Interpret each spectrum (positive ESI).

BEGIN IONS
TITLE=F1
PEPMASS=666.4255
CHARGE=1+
87.0440 24 C4H7O2+
89.0596 100 C4H9O2+
103.0388 36 C4H7O3+
131.0701 7 C6H11O3+
133.0858 55
147.0650 5 C6H11O4+
177.1119 12 C8H17O4+
191.0911 5 C8H15O5+
END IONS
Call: C29H64NO15+; most likely C29H60O15 as [M+NH4]+. No structure assigned. Elutes at 3.1 min.
Possible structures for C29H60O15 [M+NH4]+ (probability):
COCCOCCOCCOCCOCCOCCOCCOCCOCCOCCOCCOCCOCCOCCO (0.16)
OCCOCCOCCOCCOCCOCCOCCCOCCOCCOCCOCCOCCOCCOCCO (in silico) (0.06)
something else (0.78)

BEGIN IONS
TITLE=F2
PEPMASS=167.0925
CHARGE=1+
74.0238 4
81.0448 25 C4H5N2+ loss of C3H6N2O
84.9597 85
89.0597 18
96.0443 4 C5H6NO+ loss of C2H5N3
102.9701 20
103.0388 4
105.9628 4
120.0806 5
120.9807 8
122.0712 41 C6H8N3+ loss of CH3NO
126.0548 4
139.0977 66 C6H11N4+ loss of CO
140.0817 5 C6H10N3O+ loss of HCN
143.9966 5
150.0548 5
151.0964 7
167.0927 100 C7H11N4O+ precursor
END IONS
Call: Tentative composition C7H11N4O+. Elutes at 0.3 min.

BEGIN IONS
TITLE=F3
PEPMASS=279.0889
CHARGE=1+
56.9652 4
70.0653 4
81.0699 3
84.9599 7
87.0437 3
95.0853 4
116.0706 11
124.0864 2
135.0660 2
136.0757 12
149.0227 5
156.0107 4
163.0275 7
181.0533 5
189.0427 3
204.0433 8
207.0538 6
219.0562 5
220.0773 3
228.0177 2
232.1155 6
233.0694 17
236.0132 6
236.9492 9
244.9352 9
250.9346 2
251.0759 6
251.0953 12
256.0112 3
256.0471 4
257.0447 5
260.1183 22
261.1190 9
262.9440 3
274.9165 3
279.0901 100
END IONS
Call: Mass differences fit CO to 251.0953. Small ions: 95.0853 C7H11+, 87.0437 C4H7O2+, 81.0699 C6H9+, 70.0653 C4H8N+. Formula: undetermined. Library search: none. Elutes at 0.6 min.

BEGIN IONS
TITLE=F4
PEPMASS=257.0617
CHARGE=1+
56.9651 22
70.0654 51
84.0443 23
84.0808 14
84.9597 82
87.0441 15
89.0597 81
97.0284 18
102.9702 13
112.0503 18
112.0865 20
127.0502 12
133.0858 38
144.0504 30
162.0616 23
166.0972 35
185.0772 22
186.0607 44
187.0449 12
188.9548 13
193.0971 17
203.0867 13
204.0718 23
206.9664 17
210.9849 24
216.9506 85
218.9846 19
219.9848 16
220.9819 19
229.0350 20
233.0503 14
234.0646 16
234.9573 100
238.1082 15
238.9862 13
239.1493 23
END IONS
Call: Small ions: 89.0597 C4H9O2+, 87.0441 C4H7O2+. Formula: undetermined. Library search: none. Elutes at 0.4 min.

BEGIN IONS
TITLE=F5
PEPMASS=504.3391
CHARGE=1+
73.0649 58 C4H9O+
87.0440 9 C4H7O2+
89.0596 100 C4H9O2+
117.0908 69 C6H13O2+
133.0857 52
161.1171 16 C8H17O3+
177.1119 13 C8H17O4+
END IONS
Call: Tentatively CCOCCOCCOCCOCCOCCOCCOCCOCCOCCOCCO (C22H46O11, [M+NH4]+). Elutes at 3.3 min.
Possible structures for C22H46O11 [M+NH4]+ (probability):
CCOCCOCCOCCOCCOCCOCCOCCOCCOCCOCCO (0.62)
something else (0.38)

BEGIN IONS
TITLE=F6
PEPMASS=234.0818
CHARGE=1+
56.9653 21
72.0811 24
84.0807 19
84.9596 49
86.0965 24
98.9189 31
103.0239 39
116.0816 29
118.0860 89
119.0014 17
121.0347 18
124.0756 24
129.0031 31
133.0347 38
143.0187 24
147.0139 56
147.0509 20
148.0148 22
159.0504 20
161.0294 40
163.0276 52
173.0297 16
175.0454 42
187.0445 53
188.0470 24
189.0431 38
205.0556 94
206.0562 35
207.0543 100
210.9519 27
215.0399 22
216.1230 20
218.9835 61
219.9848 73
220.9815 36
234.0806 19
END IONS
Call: Mass differences fit C2H5NO2 to 159.0504, C3H9NO2 to 143.0187. Formula: undetermined. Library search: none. Elutes at 0.3 min.

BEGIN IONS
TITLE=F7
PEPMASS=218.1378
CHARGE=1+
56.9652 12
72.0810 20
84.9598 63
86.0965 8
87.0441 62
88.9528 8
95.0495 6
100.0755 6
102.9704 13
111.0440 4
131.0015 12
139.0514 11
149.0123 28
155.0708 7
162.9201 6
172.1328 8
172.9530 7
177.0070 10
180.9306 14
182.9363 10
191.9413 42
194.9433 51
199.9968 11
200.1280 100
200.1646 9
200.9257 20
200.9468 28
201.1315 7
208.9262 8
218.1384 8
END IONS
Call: Tentative composition C10H20NO4+. Elutes at 0.9 min.

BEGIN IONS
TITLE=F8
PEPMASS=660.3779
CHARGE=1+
59.0495 5 C3H7O+
73.0285 14 C3H5O2+
73.0650 7 C4H9O+
80.0544 7
81.0698 6 C6H9+
87.0440 28 C4H7O2+
89.0596 100 C4H9O2+
90.0630 5
97.1010 7 C7H13+
99.0439 6 C5H7O2+
102.0676 12
103.0389 31 C4H7O3+
103.0753 5 C5H11O2+
113.0594 5 C6H9O2+
124.0805 5
125.0959 7 C8H13O+
131.0701 4 C6H11O3+
133.0858 54
177.1119 16 C8H17O4+
185.1169 7 C10H17O3+
189.1113 5 C9H17O4+
197.1163 4 C11H17O3+
215.1276 98 C11H19O4+
253.1425 9 C14H21O4+
254.1463 7
255.1595 11 C14H23O4+
259.1535 18 C13H23O5+
271.1540 6 C14H23O5+
272.1569 5
303.1799 9 C15H27O6+
317.1592 13 C15H25O7+
447.3460 8 C28H47O4+
END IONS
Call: C29H58NO15+; most likely C29H54O15 as [M+NH4]+. No structure assigned. Class: Carboxylic acids and derivatives. This scan alone may not settle the call. Elutes at 4.2 min.
Possible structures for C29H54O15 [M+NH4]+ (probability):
O=C(O)CCCCCCCC(=O)OCCOCCOCCOCCOCCOCCOCCOCCOCCOCC(=O)O (in silico) (0.19)
something else (0.81)

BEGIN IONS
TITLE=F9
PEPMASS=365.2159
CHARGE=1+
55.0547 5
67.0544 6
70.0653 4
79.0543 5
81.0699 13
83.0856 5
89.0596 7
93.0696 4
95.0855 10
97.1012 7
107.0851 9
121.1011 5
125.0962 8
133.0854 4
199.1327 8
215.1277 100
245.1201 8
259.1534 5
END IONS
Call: Small ions: 121.1011 C9H13+, 107.0851 C8H11+, 97.1012 C7H13+, 95.0855 C7H11+, 89.0596 C4H9O2+, 81.0699 C6H9+, 67.0544 C5H7+. Candidate ion formulas, none certain: C17H33O8+, score 0.50. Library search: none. Elutes at 3.8 min.

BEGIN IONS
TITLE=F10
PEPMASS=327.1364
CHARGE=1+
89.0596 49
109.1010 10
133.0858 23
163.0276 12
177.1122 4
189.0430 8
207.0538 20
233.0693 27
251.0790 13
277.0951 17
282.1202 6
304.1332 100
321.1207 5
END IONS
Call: Likely metal adduct ion. Elutes at 3.0 min.

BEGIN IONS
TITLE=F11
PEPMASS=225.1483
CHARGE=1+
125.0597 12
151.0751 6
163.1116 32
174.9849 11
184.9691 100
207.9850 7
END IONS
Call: Tentative composition C13H21O3+. Much of the strong signal is not assigned to this ion. Elutes at 2.3 min.

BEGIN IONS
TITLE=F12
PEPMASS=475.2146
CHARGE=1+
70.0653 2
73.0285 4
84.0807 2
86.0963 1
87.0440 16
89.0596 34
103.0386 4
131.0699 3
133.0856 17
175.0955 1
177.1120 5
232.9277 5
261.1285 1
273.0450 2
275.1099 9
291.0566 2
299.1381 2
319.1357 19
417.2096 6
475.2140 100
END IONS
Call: Small ions: 103.0386 C4H7O3+, 89.0596 C4H9O2+, 87.0440 C4H7O2+, 73.0285 C3H5O2+. Candidate ion formulas, none certain: C17H35N2O13+, score 0.20. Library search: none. Elutes at 3.7 min.

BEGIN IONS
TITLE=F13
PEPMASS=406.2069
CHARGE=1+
79.0543 10 C6H7+
89.0597 7 C4H9O2+
93.0698 5 C7H9+
95.0854 5 C7H11+
105.0697 5 C8H9+
107.0854 18 C8H11+
119.0856 4 C9H11+
131.0853 11 C10H11+
145.1009 11 C11H13+
149.0960 100 C10H13O+
159.1167 7 C12H15+
161.1325 4 C12H17+
197.1323 5 C15H17+
209.1169 11 C12H17O3+
229.1610 4
243.1373 4 C16H19O2+
269.1372 11 C14H21O5+
305.2258 5
323.2362 14
324.2394 5
333.2202 5
341.2477 11
342.2502 5
351.2317 12
352.2348 6
353.2474 4
369.2422 11
370.2457 5
387.2527 11
388.2557 5
END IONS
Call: Tentative composition C18H32NO9+. Elutes at 4.2 min.
Possible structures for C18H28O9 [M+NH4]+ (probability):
beta-Glucopyranosyl-11-hydroxyjasmonic acid, CC(C=CCC1C(=O)CCC1CC(=O)O)OC1OC(CO)C(O)C(O)C1O (0.19)
CC=CC(CC1C(=O)CCC1CC(=O)O)OC1OC(CO)C(O)C(O)C1O (0.14)
CC(C=CCC1C(=O)CCC1CC(=O)O)OC1(O)C(CO)OCC(O)C1O (0.04)
something else (0.63)

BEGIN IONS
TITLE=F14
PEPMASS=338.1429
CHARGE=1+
53.9955 1
78.9662 1
129.0524 2 C4H10NaO3+
138.8570 1
145.1229 1 C8H17O2+
151.0475 5 C5H8N2NaO2+
152.0314 6 C5H7NNaO3+
163.0274 5
168.0741 4 C5H11N3NaO2+
169.0582 6 C5H10N2NaO3+
171.1377 2
175.0452 1 C4H7N4O4+
182.0784 2 C7H13NNaO3+
183.0610 2
191.0212 1
192.0745 1 C7H11N3NaO2+
193.0576 16
211.0689 10 C7H12N2NaO4+
212.0198 1
218.9839 2
219.0179 2
242.9594 2
251.9602 1
252.2801 1
267.0358 1
272.0155 1
280.0754 2
283.7644 1
293.1207 12 C11H18N4NaO4+ loss of CH3NO
294.1064 8 C11H17N3NaO5+ loss of CH4N2
311.0094 1
312.9505 1
320.1330 3 C12H19N5NaO4+ loss of H2O
321.1164 10 C12H18N4NaO5+ loss of NH3
322.0992 2
338.1430 100 C12H21N5NaO5+ precursor
END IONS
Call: Tentative composition C12H21N5NaO5+. Elutes at 0.3 min.

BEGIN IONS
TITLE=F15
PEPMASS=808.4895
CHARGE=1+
79.0543 5 C6H7+
81.0335 8 C5H5O+
83.0494 5 C5H7O+
83.0856 6 C6H11+
87.0441 11 C4H7O2+
89.0596 46 C4H9O2+
91.0541 4 C7H7+
93.0697 4 C7H9+
95.0854 5 C7H11+
133.0857 27
177.1121 7 C8H17O4+
183.1012 7 C10H15O3+
201.1119 100 C10H17O4+
245.1378 23 C12H21O5+
289.1638 12 C14H25O6+
333.1906 4 C16H29O7+
END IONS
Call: C36H74NO18+; most likely C36H70O18 as [M+NH4]+. No structure assigned. Elutes at 4.1 min.
Possible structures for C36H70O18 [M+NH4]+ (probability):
O=C(O)CCCCCCC(=O)OCCOCCOCCOCCOCCOCCOCCOCCOCCOCCOCCOCCOCCOCCO (in silico) (0.15)
O=C(CCCCCCC(=O)OCCOCCOCCOCCOCCOCCOCCO)OCCOCCOCCOCCOCCOCCOCCO (in silico) (0.05)
something else (0.80)

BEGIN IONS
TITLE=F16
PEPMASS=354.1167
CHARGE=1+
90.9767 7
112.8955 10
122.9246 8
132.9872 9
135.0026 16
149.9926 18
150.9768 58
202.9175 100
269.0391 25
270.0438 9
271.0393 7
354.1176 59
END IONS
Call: Tentative composition C14H21NNaO8+. Another ion of the same compound would help confirm this. Much of the strong signal is not assigned to this ion. Elutes at 0.3 min.

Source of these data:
Organism or sample type: Homo sapiens
Acquired on: Q Exactive
Study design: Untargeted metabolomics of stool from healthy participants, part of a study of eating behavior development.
Sample: method: C18 RP-UHPLC, Q Exactive, positive mode; clinical group: healthy; material: stool; extract: ethanol-water (9:1)
Title: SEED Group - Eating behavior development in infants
